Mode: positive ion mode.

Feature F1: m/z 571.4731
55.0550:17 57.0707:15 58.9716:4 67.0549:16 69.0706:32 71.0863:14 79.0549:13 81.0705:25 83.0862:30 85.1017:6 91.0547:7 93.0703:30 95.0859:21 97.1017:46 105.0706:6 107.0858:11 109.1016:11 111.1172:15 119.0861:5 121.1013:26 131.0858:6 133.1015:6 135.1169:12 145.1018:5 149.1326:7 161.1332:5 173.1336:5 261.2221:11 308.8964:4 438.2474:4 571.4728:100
Ion formula probably C37H63O4+. RT = 407 s.
Peaks:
55.0550: C4H7+
57.0707: C4H9+
67.0549: C5H7+
69.0706: C5H9+
71.0863: C5H11+
79.0549: C6H7+
81.0705: C6H9+
83.0862: C6H11+
85.1017: C6H13+
91.0547: C7H7+
93.0703: C7H9+
95.0859: C7H11+
97.1017: C7H13+
105.0706: C8H9+
107.0858: C8H11+
109.1016: C8H13+
111.1172: C8H15+
119.0861: C9H11+
121.1013: C9H13+
131.0858: C10H11+
133.1015: C10H13+
135.1169: C10H15+
145.1018: C11H13+
149.1326: C11H17+
161.1332: C12H17+
173.1336: C13H17+
261.2221: C18H29O+
571.4728: C37H63O4+ precursor

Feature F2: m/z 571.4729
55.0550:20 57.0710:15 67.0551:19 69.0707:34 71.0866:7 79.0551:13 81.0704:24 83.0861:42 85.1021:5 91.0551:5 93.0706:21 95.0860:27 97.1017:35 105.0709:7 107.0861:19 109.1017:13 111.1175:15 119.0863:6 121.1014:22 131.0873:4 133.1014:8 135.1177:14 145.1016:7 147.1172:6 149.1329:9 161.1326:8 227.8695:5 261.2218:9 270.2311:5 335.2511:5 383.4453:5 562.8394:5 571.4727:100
Ion formula probably C37H63O4+. RT = 408 s.
Peaks:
55.0550: C4H7+
67.0551: C5H7+
69.0707: C5H9+
71.0866: C5H11+
79.0551: C6H7+
81.0704: C6H9+
83.0861: C6H11+
85.1021: C6H13+
91.0551: C7H7+
93.0706: C7H9+
95.0860: C7H11+
97.1017: C7H13+
105.0709: C8H9+
107.0861: C8H11+
109.1017: C8H13+
111.1175: C8H15+
119.0863: C9H11+
121.1014: C9H13+
133.1014: C10H13+
135.1177: C10H15+
145.1016: C11H13+
147.1172: C11H15+
149.1329: C11H17+
161.1326: C12H17+
261.2218: C18H29O+
571.4727: C37H63O4+ precursor

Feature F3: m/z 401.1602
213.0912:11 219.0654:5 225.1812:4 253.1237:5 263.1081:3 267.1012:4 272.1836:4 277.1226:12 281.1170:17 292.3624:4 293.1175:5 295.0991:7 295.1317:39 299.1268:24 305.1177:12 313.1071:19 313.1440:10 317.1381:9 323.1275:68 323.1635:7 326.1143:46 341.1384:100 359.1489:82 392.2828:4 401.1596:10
Likely formula C22H24O7 ([M+H]+, ion C22H25O7+). Likely class: Prenol lipids. RT = 405 s.
Peaks:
213.0912: C14H13O2+
219.0654: C12H11O4+
277.1226: C19H17O2+
281.1170: C18H17O3+
293.1175: C19H17O3+
305.1177: C20H17O3+
313.1071: C18H17O5+
313.1440: C19H21O4+
317.1381: C18H21O5+
323.1275: C20H19O4+
323.1635: C21H23O3+
326.1143: C19H18O5+•
341.1384: C20H21O5+
359.1489: C20H23O6+
401.1596: C22H25O7+ precursor

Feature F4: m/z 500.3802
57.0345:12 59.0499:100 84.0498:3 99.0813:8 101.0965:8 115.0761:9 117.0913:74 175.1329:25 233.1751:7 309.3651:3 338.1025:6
Likely PPG (8), CC(O)COC(C)COC(C)COC(C)COC(C)COC(C)COC(C)COC(C)CO (C24H50O9, [M+NH4]+). Likely class: Organooxygen compounds. RT = 407 s.
Possible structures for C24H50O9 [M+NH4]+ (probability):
PPG (8), CC(O)COC(C)COC(C)COC(C)COC(C)COC(C)COC(C)COC(C)CO: 0.72
CC(O)COC(C)COC(C)COC(C)COCC(C)OCC(C)OCC(C)OCC(C)O: 0.06
something else: 0.22
Peaks:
57.0345: C3H5O+
59.0499: C3H7O+
99.0813: C6H11O+
101.0965: C6H13O+
115.0761: C6H11O2+
117.0913: C6H13O2+
175.1329: C9H19O3+
233.1751: C12H25O4+

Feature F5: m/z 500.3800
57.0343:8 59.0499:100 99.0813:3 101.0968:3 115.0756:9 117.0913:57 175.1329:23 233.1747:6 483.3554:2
Likely PPG (8), CC(O)COC(C)COC(C)COC(C)COC(C)COC(C)COC(C)COC(C)CO (C24H50O9, [M+NH4]+). Likely class: Organooxygen compounds. RT = 404 s.
Possible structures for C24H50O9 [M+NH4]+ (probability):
PPG (8), CC(O)COC(C)COC(C)COC(C)COC(C)COC(C)COC(C)COC(C)CO: 0.72
CC(O)COC(C)COC(C)COC(C)COCC(C)OCC(C)OCC(C)OCC(C)O: 0.06
something else: 0.22
Peaks:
57.0343: C3H5O+
59.0499: C3H7O+
115.0756: C6H11O2+
117.0913: C6H13O2+
175.1329: C9H19O3+
233.1747: C12H25O4+

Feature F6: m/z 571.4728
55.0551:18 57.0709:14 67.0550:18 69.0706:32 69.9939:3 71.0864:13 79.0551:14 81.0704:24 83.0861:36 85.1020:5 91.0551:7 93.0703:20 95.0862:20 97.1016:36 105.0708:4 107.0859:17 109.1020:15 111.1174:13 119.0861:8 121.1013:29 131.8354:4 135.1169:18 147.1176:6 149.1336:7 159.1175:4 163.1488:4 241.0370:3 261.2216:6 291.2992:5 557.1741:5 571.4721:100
Ion formula probably C37H63O4+. RT = 412 s.
Peaks:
55.0551: C4H7+
57.0709: C4H9+
67.0550: C5H7+
69.0706: C5H9+
71.0864: C5H11+
79.0551: C6H7+
81.0704: C6H9+
83.0861: C6H11+
85.1020: C6H13+
91.0551: C7H7+
93.0703: C7H9+
95.0862: C7H11+
97.1016: C7H13+
105.0708: C8H9+
107.0859: C8H11+
109.1020: C8H13+
111.1174: C8H15+
119.0861: C9H11+
121.1013: C9H13+
135.1169: C10H15+
147.1176: C11H15+
149.1336: C11H17+
159.1175: C12H15+
163.1488: C12H19+
261.2216: C18H29O+
571.4721: C37H63O4+ precursor

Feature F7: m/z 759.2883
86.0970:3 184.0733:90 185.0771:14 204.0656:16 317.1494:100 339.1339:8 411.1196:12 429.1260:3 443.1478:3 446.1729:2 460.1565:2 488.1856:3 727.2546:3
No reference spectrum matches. Tentative formulas, best first: C39H43N4O12+, score 0.19. RT = 411 s

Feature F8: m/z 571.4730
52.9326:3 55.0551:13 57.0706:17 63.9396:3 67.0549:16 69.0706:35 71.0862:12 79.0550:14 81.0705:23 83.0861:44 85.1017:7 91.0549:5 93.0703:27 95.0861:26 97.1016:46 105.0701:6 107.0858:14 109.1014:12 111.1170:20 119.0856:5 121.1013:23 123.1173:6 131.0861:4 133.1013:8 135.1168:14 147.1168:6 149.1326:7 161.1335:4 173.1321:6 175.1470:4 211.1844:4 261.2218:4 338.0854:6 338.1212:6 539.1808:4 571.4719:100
Ion formula probably C37H63O4+. RT = 414 s.
Peaks:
55.0551: C4H7+
57.0706: C4H9+
67.0549: C5H7+
69.0706: C5H9+
71.0862: C5H11+
79.0550: C6H7+
81.0705: C6H9+
83.0861: C6H11+
85.1017: C6H13+
91.0549: C7H7+
93.0703: C7H9+
95.0861: C7H11+
97.1016: C7H13+
105.0701: C8H9+
107.0858: C8H11+
109.1014: C8H13+
111.1170: C8H15+
119.0856: C9H11+
121.1013: C9H13+
123.1173: C9H15+
131.0861: C10H11+
133.1013: C10H13+
135.1168: C10H15+
147.1168: C11H15+
149.1326: C11H17+
161.1335: C12H17+
173.1321: C13H17+
261.2218: C18H29O+
571.4719: C37H63O4+ precursor

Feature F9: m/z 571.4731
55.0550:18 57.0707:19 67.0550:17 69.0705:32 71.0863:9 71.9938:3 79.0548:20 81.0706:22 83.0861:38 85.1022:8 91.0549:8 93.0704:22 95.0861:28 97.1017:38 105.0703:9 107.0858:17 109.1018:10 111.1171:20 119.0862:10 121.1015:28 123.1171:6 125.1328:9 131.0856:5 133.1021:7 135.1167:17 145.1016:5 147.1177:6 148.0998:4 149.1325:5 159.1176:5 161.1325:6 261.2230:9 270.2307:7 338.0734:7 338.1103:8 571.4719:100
Ion formula probably C37H63O4+. RT = 415 s.
Peaks:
55.0550: C4H7+
57.0707: C4H9+
67.0550: C5H7+
69.0705: C5H9+
71.0863: C5H11+
79.0548: C6H7+
81.0706: C6H9+
83.0861: C6H11+
85.1022: C6H13+
91.0549: C7H7+
93.0704: C7H9+
95.0861: C7H11+
97.1017: C7H13+
105.0703: C8H9+
107.0858: C8H11+
109.1018: C8H13+
111.1171: C8H15+
119.0862: C9H11+
121.1015: C9H13+
123.1171: C9H15+
125.1328: C9H17+
131.0856: C10H11+
133.1021: C10H13+
135.1167: C10H15+
145.1016: C11H13+
147.1177: C11H15+
149.1325: C11H17+
159.1176: C12H15+
161.1325: C12H17+
571.4719: C37H63O4+ precursor

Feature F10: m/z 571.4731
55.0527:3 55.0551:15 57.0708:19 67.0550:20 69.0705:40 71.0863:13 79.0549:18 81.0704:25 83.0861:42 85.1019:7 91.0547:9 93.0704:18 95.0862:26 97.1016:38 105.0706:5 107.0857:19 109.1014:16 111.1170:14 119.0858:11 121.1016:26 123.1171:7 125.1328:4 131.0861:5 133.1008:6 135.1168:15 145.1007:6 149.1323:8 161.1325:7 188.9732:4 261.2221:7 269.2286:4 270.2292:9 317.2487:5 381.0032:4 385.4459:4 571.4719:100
Ion formula probably C37H63O4+. RT = 411 s.
Peaks:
55.0551: C4H7+
57.0708: C4H9+
67.0550: C5H7+
69.0705: C5H9+
71.0863: C5H11+
79.0549: C6H7+
81.0704: C6H9+
83.0861: C6H11+
85.1019: C6H13+
91.0547: C7H7+
93.0704: C7H9+
95.0862: C7H11+
97.1016: C7H13+
105.0706: C8H9+
107.0857: C8H11+
109.1014: C8H13+
111.1170: C8H15+
119.0858: C9H11+
121.1016: C9H13+
123.1171: C9H15+
125.1328: C9H17+
131.0861: C10H11+
133.1008: C10H13+
135.1168: C10H15+
145.1007: C11H13+
149.1323: C11H17+
161.1325: C12H17+
261.2221: C18H29O+
317.2487: C21H33O2+
571.4719: C37H63O4+ precursor

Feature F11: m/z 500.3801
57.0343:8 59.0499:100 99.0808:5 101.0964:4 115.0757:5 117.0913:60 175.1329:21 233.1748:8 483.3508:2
Likely PPG (8), CC(O)COC(C)COC(C)COC(C)COC(C)COC(C)COC(C)COC(C)CO (C24H50O9, [M+NH4]+). Likely class: Organooxygen compounds. RT = 405 s.
Possible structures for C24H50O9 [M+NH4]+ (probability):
PPG (8), CC(O)COC(C)COC(C)COC(C)COC(C)COC(C)COC(C)COC(C)CO: 0.72
CC(O)COC(C)COC(C)COC(C)COCC(C)OCC(C)OCC(C)OCC(C)O: 0.06
something else: 0.22
Peaks:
57.0343: C3H5O+
59.0499: C3H7O+
99.0808: C6H11O+
115.0757: C6H11O2+
117.0913: C6H13O2+
175.1329: C9H19O3+
233.1748: C12H25O4+

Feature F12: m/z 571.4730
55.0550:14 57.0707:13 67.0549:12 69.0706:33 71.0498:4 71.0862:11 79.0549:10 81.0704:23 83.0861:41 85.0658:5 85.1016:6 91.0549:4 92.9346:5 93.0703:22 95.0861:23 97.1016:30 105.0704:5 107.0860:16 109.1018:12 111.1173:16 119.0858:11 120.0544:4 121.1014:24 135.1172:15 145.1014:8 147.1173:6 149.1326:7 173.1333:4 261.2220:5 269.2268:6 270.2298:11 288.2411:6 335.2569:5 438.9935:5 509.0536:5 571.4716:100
Ion formula probably C37H63O4+. RT = 405 s.
Peaks:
55.0550: C4H7+
57.0707: C4H9+
67.0549: C5H7+
69.0706: C5H9+
71.0498: C4H7O+
71.0862: C5H11+
79.0549: C6H7+
81.0704: C6H9+
83.0861: C6H11+
85.0658: C5H9O+
85.1016: C6H13+
91.0549: C7H7+
93.0703: C7H9+
95.0861: C7H11+
97.1016: C7H13+
105.0704: C8H9+
107.0860: C8H11+
109.1018: C8H13+
111.1173: C8H15+
119.0858: C9H11+
121.1014: C9H13+
135.1172: C10H15+
145.1014: C11H13+
147.1173: C11H15+
149.1326: C11H17+
173.1333: C13H17+
261.2220: C18H29O+
269.2268: C20H29+
571.4716: C37H63O4+ precursor

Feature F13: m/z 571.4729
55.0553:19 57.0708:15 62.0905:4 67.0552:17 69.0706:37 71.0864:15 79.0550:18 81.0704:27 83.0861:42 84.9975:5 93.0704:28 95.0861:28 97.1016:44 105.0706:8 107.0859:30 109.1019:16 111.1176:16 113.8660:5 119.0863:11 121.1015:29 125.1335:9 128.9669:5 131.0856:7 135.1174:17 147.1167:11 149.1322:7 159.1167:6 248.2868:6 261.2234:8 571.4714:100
Ion formula probably C37H63O4+. RT = 406 s.
Peaks:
55.0553: C4H7+
57.0708: C4H9+
67.0552: C5H7+
69.0706: C5H9+
71.0864: C5H11+
79.0550: C6H7+
81.0704: C6H9+
83.0861: C6H11+
93.0704: C7H9+
95.0861: C7H11+
97.1016: C7H13+
105.0706: C8H9+
107.0859: C8H11+
109.1019: C8H13+
111.1176: C8H15+
119.0863: C9H11+
121.1015: C9H13+
125.1335: C9H17+
131.0856: C10H11+
135.1174: C10H15+
147.1167: C11H15+
149.1322: C11H17+
159.1167: C12H15+
571.4714: C37H63O4+ precursor

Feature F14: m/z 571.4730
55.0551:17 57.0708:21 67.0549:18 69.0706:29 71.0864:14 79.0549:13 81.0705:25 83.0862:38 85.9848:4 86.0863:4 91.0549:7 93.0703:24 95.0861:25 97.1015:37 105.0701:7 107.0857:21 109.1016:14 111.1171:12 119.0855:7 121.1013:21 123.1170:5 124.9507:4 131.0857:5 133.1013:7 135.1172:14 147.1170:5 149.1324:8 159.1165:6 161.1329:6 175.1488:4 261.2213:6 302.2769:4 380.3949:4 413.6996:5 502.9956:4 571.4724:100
Ion formula probably C37H63O4+. RT = 413 s.
Peaks:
55.0551: C4H7+
57.0708: C4H9+
67.0549: C5H7+
69.0706: C5H9+
71.0864: C5H11+
79.0549: C6H7+
81.0705: C6H9+
83.0862: C6H11+
91.0549: C7H7+
93.0703: C7H9+
95.0861: C7H11+
97.1015: C7H13+
105.0701: C8H9+
107.0857: C8H11+
109.1016: C8H13+
111.1171: C8H15+
119.0855: C9H11+
121.1013: C9H13+
123.1170: C9H15+
131.0857: C10H11+
133.1013: C10H13+
135.1172: C10H15+
147.1170: C11H15+
149.1324: C11H17+
159.1165: C12H15+
161.1329: C12H17+
175.1488: C13H19+
261.2213: C18H29O+
571.4724: C37H63O4+ precursor

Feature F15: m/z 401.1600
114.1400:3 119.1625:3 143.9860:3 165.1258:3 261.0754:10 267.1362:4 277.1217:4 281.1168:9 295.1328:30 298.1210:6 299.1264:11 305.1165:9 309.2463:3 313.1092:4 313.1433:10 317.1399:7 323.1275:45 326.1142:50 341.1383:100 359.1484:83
Likely formula C22H24O7 ([M+H]+, ion C22H25O7+). Likely class: Prenol lipids. RT = 406 s.
Peaks:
261.0754: C14H13O5+
277.1217: C19H17O2+
281.1168: C18H17O3+
295.1328: C19H19O3+
305.1165: C20H17O3+
313.1433: C19H21O4+
317.1399: C18H21O5+
323.1275: C20H19O4+
326.1142: C19H18O5+•
341.1383: C20H21O5+
359.1484: C20H23O6+

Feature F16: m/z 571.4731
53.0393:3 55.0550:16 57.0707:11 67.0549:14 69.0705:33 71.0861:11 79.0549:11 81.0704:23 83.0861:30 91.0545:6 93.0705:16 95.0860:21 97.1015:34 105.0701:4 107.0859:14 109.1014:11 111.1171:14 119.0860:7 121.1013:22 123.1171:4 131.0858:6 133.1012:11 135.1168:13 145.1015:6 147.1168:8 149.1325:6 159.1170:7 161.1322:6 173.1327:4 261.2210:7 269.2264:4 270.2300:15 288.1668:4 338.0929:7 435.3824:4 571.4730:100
Ion formula probably C37H63O4+. RT = 409 s.
Peaks:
53.0393: C4H5+
55.0550: C4H7+
57.0707: C4H9+
67.0549: C5H7+
69.0705: C5H9+
71.0861: C5H11+
79.0549: C6H7+
81.0704: C6H9+
83.0861: C6H11+
91.0545: C7H7+
93.0705: C7H9+
95.0860: C7H11+
97.1015: C7H13+
105.0701: C8H9+
107.0859: C8H11+
109.1014: C8H13+
111.1171: C8H15+
119.0860: C9H11+
121.1013: C9H13+
123.1171: C9H15+
131.0858: C10H11+
133.1012: C10H13+
135.1168: C10H15+
145.1015: C11H13+
147.1168: C11H15+
149.1325: C11H17+
159.1170: C12H15+
161.1322: C12H17+
173.1327: C13H17+
261.2210: C18H29O+
269.2264: C20H29+
435.3824: C28H51O3+
571.4730: C37H63O4+ precursor

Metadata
Source: Plectranthus barbatus
Mass spectrometer: Orbitrap Fusion
Setting: botanical garden, adult live plants
Material: leaf
Title: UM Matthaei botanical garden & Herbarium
Keywords: Plant peptides
